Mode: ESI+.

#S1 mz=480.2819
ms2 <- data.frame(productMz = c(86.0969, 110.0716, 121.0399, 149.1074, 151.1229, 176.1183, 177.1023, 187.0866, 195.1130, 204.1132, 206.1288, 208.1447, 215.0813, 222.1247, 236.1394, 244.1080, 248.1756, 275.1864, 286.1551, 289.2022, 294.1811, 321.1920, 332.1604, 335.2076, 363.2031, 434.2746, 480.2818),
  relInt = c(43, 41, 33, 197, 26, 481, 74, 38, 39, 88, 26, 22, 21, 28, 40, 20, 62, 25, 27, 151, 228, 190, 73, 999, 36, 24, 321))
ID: Best ion formula, uncertain: C23H38N5O6+. (p = 0.56). Eluted at 4.1 min.
Peaks: 86.0969 C5H12N+; 110.0716 C5H8N3+; 149.1074 C9H13N2+; 176.1183 C10H14N3+; 177.1023 C10H13N2O+; 204.1132 C11H14N3O+; 248.1756 C14H22N3O+; 294.1811 C15H24N3O3+; 321.1920 C16H25N4O3+; 332.1604 C17H22N3O4+; 335.2076 C17H27N4O3+; 480.2818 C23H38N5O6+ (precursor)

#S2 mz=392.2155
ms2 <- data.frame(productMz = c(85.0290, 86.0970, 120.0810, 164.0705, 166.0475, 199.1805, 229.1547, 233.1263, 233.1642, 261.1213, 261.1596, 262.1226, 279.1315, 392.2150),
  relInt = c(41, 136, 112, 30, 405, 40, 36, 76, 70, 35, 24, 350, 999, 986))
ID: Best ion formula, uncertain: C18H31N3NaO5+. (p = 0.69). Eluted at 4.1 min.
Peaks: 85.0290 C4H5O2+; 86.0970 C5H12N+; 120.0810 C8H10N+; 166.0475 C6H9NNaO3+; 199.1805 C11H23N2O+; 233.1263 C11H18N2NaO2+; 233.1642 C14H21N2O+; 279.1315 C12H20N2NaO4+; 392.2150 C18H31N3NaO5+ (precursor)

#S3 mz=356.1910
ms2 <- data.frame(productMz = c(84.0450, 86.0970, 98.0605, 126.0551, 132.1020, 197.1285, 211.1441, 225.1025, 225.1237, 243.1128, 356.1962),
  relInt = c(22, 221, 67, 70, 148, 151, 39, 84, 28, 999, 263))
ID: By mass alone: 132.1020 C6H14NO2+, 126.0551 C6H8NO2+, 98.0605 C5H8NO+, 86.0970 C5H12N+. Eluted at 4.1 min.

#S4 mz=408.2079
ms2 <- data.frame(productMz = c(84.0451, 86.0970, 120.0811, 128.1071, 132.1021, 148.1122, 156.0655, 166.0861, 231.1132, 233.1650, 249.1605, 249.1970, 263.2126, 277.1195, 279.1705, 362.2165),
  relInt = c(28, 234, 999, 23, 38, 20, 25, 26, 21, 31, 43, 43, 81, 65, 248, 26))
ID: By mass alone: 120.0811 C8H10N+, 86.0970 C5H12N+. Eluted at 4.1 min.

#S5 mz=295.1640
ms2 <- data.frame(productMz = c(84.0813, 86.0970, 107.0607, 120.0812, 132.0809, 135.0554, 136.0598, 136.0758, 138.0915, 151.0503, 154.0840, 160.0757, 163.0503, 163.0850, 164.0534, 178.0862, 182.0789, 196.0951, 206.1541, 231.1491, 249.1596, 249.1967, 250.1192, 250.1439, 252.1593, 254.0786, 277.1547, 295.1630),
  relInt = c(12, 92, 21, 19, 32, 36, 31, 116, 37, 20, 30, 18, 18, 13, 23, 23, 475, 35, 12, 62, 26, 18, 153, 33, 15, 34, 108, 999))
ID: Likely formula C13H24N2O4 ([M+Na]+, ion C13H24N2NaO4+). (p = 0.86). Eluted at 4.1 min.
Peaks: 86.0970 C5H12N+; 107.0607 C6H7N2+; 120.0812 C8H10N+; 132.0809 C9H10N+; 135.0554 C7H7N2O+; 136.0598 C4H10NO4+; 136.0758 C8H10NO+; 138.0915 C8H12NO+; 151.0503 C7H7N2O2+; 154.0840 C6H13NNaO2+; 178.0862 C10H12NO2+; 182.0789 C7H13NNaO3+; 196.0951 C8H15NNaO3+ loss of C5H9NO; 295.1630 C13H24N2NaO4+ (precursor)

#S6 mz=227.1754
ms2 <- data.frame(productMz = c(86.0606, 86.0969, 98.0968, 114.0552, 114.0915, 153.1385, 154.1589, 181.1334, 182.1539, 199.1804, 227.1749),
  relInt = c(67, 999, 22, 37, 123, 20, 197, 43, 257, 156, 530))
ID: Tentatively Cyclo(L-leucyl-leucyl), CC(C)CC1NC(=O)C(CC(C)C)NC1=O or a related isomer (C12H22N2O2, [M+H]+). Class: Carboxylic acids and derivatives. (p = 0.52). Eluted at 4.2 min.
Possible structures for C12H22N2O2 [M+H]+ (probability): Cyclo(L-leucyl-leucyl), CC(C)CC1NC(=O)C(CC(C)C)NC1=O: 0.49; Cyclo-(Leu-Ile), CCC(C)C1N=C(O)C(CC(C)C)N=C1O: 0.04; other: 0.47
Peaks: 86.0606 C4H8NO+; 86.0969 C5H12N+; 114.0915 C6H12NO+; 154.1589 C10H20N+ loss of C2H3NO2; 181.1334 C10H17N2O+ loss of C2H6O; 182.1539 C11H20NO+ loss of CH3NO; 199.1804 C11H23N2O+ loss of CO; 227.1749 C12H23N2O2+ (precursor)

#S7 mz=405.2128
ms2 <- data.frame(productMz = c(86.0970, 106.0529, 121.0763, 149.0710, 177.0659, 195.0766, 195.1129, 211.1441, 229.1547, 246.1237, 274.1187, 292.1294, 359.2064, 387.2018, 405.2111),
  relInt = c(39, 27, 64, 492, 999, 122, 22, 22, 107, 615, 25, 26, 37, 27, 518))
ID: Tentative formulas, best first: C20H29N4O5+ 0.68. If right, neutral C20H28N4O5, [M+H]+. Assuming C20H29N4O5+: fragment formulas: 246.1237 C13H16N3O2+, 229.1547 C11H21N2O3+, 195.0766 C9H11N2O3+, 177.0659 C9H9N2O2+, 149.0710 C8H9N2O+, 121.0763 C7H9N2+. Eluted at 4.2 min.

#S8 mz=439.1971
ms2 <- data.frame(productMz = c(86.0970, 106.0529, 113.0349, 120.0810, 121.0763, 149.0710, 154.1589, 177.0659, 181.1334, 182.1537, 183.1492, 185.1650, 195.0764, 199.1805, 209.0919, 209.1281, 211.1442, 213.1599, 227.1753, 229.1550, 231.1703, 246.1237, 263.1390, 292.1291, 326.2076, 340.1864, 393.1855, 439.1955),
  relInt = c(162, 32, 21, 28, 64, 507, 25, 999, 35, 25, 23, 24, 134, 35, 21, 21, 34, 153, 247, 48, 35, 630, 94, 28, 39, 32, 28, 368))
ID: Tentative formulas, best first: C23H27N4O5+ 0.67. If right, neutral C23H26N4O5, [M+H]+. Assuming C23H27N4O5+: assigned ions: 263.1390 C14H19N2O3+, 246.1237 C13H16N3O2+, 229.1550 C11H21N2O3+, 213.1599 C11H21N2O2+, 195.0764 C9H11N2O3+, 177.0659 C9H9N2O2+, 149.0710 C8H9N2O+, 121.0763 C7H9N2+, 86.0970 C5H12N+. Eluted at 4.2 min.

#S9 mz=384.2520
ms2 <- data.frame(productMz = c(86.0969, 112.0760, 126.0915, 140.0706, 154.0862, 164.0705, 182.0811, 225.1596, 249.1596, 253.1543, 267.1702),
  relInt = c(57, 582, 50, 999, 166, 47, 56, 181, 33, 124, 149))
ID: By mass alone: 154.0862 C8H12NO2+, 140.0706 C7H10NO2+, 112.0760 C6H10NO+, 86.0969 C5H12N+. Eluted at 4.2 min.

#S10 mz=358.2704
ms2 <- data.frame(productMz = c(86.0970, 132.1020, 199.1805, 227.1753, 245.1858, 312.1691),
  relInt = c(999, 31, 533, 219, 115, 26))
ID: Likely formula C18H35N3O4 ([M+H]+, ion C18H36N3O4+). (p = 0.99). Eluted at 4.2 min.
Possible structures for C18H35N3O4 [M+H]+ (probability): Leu-leu-leu, CC(C)CC(N)C(=O)NC(CC(C)C)C(=O)NC(CC(C)C)C(=O)O: 0.15; Ile-Ile-Ile, CCC(C)C(N)C(=O)NC(C(=O)NC(C(=O)O)C(C)CC)C(C)CC: 0.04; other: 0.81
Peaks: 86.0970 C5H12N+; 199.1805 C11H23N2O+; 227.1753 C12H23N2O2+; 245.1858 C12H25N2O3+

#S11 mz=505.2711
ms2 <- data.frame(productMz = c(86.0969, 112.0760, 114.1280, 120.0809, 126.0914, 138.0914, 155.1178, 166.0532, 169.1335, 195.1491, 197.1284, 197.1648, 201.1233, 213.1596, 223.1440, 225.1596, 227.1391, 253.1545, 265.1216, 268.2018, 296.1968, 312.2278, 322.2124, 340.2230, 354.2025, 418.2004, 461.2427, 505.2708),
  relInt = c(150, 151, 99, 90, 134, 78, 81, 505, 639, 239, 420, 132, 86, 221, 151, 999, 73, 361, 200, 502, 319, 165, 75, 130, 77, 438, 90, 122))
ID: By mass alone: 155.1178 C8H15N2O+, 138.0914 C8H12NO+, 126.0914 C7H12NO+, 120.0809 C8H10N+, 114.1280 C7H16N+, 112.0760 C6H10NO+, 86.0969 C5H12N+. Eluted at 4.2 min.

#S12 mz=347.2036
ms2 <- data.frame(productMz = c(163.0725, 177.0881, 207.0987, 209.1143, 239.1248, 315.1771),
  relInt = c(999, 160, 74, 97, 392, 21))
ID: Tentatively COCNc1nc(N(COC)COC)nc(N(COC)COC)n1 (C13H26N6O5, [M+H]+). Class: Triazines. (p = 0.69). Eluted at 4.2 min.
Possible structures for C13H26N6O5 [M+H]+ (probability): COCNc1nc(N(COC)COC)nc(N(COC)COC)n1: 0.69; other: 0.31
Peaks: 163.0725 C6H7N6+; 177.0881 C7H9N6+; 207.0987 C7H15N2O5+; 209.1143 C7H17N2O5+

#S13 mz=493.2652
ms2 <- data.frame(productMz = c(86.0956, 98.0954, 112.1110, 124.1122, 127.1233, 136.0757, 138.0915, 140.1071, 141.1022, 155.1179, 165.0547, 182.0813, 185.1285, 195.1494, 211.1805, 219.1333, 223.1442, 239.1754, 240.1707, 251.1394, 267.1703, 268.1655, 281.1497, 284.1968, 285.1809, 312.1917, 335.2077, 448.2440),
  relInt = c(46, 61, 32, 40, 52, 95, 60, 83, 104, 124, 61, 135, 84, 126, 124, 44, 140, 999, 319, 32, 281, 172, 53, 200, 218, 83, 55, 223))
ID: Likely formula C24H36N4O7 ([M+H]+, ion C24H37N4O7+). (p = 0.77). Eluted at 4.3 min.
Peaks: 86.0956 C5H12N+; 127.1233 C7H15N2+; 136.0757 C8H10NO+; 138.0915 C8H12NO+; 140.1071 C8H14NO+; 141.1022 C7H13N2O+; 155.1179 C8H15N2O+; 165.0547 C9H9O3+; 182.0813 C9H12NO3+; 185.1285 C9H17N2O2+; 195.1494 C11H19N2O+; 211.1805 C12H23N2O+; 219.1333 C9H19N2O4+; 223.1442 C12H19N2O2+; 239.1754 C13H23N2O2+; 240.1707 C12H22N3O2+; 267.1703 C14H23N2O3+; 268.1655 C13H22N3O3+; 281.1497 C14H21N2O4+; 284.1968 C14H26N3O3+; 285.1809 C14H25N2O4+; 312.1917 C15H26N3O4+; 448.2440 C23H34N3O6+ loss of CH3NO

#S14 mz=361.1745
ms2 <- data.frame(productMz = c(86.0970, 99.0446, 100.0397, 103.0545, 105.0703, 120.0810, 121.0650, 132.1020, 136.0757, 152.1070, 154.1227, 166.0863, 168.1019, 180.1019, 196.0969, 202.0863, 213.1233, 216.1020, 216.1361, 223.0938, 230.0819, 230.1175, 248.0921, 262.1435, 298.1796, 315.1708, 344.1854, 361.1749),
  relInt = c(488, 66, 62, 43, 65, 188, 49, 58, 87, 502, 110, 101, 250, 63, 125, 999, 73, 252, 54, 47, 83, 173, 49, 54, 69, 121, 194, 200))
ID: Likely formula C17H26N2O5 ([M+Na]+, ion C17H26N2NaO5+). Another ion of the same compound would help confirm this. (p = 0.82). Eluted at 4.3 min.
Peaks: 86.0970 C5H12N+; 99.0446 C5H7O2+; 100.0397 C4H6NO2+; 103.0545 C8H7+; 105.0703 C8H9+; 120.0810 C8H10N+; 121.0650 C8H9O+; 132.1020 C6H14NO2+; 136.0757 C8H10NO+; 152.1070 C9H14NO+; 154.1227 C9H16NO+; 166.0863 C9H12NO2+; 168.1019 C9H14NO2+; 180.1019 C10H14NO2+; 196.0969 C10H14NO3+; 202.0863 C12H12NO2+; 213.1233 C10H17N2O3+; 216.1020 C13H14NO2+; 216.1361 C12H19NNaO+; 223.0938 C10H16NaO4+; 230.1175 C14H16NO2+; 248.0921 C13H14NO4+; 262.1435 C15H20NO3+ loss of C2H6NNaO2; 361.1749 C17H26N2NaO5+ (precursor)

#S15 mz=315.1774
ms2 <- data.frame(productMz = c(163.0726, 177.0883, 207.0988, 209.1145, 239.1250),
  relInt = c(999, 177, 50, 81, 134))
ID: Unassigned. Eluted at 4.3 min.

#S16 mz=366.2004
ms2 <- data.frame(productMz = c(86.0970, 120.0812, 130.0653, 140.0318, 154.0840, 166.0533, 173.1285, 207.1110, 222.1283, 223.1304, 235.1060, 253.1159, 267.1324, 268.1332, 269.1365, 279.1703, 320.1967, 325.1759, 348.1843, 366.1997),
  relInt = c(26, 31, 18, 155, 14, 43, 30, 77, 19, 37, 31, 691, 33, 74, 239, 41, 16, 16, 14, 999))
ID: Likely formula C16H29N3O5 ([M+Na]+, ion C16H29N3NaO5+). (p = 0.71). Eluted at 4.3 min.
Peaks: 120.0812 C8H10N+; 140.0318 C4H7NNaO3+; 173.1285 C8H17N2O2+; 207.1110 C9H16N2NaO2+; 223.1304 C11H20NaO3+; 235.1060 C10H16N2NaO3+; 253.1159 C10H18N2NaO4+; 267.1324 C11H20N2NaO4+ loss of C5H9NO; 269.1365 C12H22NaO5+ loss of C4H7N3; 279.1703 C15H23N2O3+ loss of CH6NNaO2; 366.1997 C16H29N3NaO5+ (precursor)

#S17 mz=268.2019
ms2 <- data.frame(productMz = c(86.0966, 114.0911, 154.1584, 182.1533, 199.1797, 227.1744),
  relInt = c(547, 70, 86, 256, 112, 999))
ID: The ion is C14H26N3O2+. Another ion of the same compound would help confirm this. Eluted at 4.3 min.

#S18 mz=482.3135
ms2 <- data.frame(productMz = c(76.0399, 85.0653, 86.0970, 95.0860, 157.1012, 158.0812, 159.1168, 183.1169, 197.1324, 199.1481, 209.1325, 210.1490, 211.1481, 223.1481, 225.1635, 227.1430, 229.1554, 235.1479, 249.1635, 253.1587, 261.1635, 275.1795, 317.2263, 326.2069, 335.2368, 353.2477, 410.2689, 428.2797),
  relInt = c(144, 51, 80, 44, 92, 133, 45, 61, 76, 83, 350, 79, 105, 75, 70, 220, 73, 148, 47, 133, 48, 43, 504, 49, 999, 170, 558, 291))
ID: By mass alone: 158.0812 C7H12NO3+, 157.1012 C12H13+, 86.0970 C5H12N+, 85.0653 C5H9O+, 76.0399 C2H6NO2+. Tentative formulas, best first: C26H44NO7+ 0.17. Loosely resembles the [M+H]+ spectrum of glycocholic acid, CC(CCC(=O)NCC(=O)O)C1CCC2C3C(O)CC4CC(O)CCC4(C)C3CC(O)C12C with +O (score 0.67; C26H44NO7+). Eluted at 4.3 min.

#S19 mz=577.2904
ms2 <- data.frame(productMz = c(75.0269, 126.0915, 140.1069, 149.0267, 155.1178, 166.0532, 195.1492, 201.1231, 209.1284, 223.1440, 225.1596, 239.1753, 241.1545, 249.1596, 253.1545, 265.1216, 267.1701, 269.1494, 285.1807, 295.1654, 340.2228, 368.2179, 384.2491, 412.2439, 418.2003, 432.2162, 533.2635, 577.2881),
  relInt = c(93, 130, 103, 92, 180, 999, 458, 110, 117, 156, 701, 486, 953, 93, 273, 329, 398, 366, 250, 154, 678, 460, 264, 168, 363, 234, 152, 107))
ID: Best ion formula, uncertain: C28H41N4O9+. Another ion of the same compound would help confirm this. (p = 0.52). Eluted at 4.4 min.
Peaks: 126.0915 C7H12NO+; 140.1069 C8H14NO+; 155.1178 C8H15N2O+; 166.0532 C11H6N2+•; 195.1492 C11H19N2O+; 201.1231 C9H17N2O3+; 209.1284 C11H17N2O2+; 223.1440 C12H19N2O2+; 225.1596 C12H21N2O2+; 239.1753 C13H23N2O2+; 241.1545 C12H21N2O3+; 249.1596 C14H21N2O2+; 253.1545 C13H21N2O3+; 265.1216 C18H17O2+; 267.1701 C14H23N2O3+; 269.1494 C13H21N2O4+; 285.1807 C14H25N2O4+; 295.1654 C15H23N2O4+; 340.2228 C17H30N3O4+; 368.2179 C18H30N3O5+; 384.2491 C19H34N3O5+; 412.2439 C20H34N3O6+; 418.2003 C26H28NO4+; 432.2162 C27H30NO4+; 577.2881 C28H41N4O9+ (precursor)

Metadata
Acquired on: Q Exactive
This injection: medium: iron-free medium; extract: PPL SPE, not acidified; run type: medium control
Title: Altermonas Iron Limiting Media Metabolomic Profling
Keywords: Altermonas, Petrobactin, Siderophores, Metabolomics
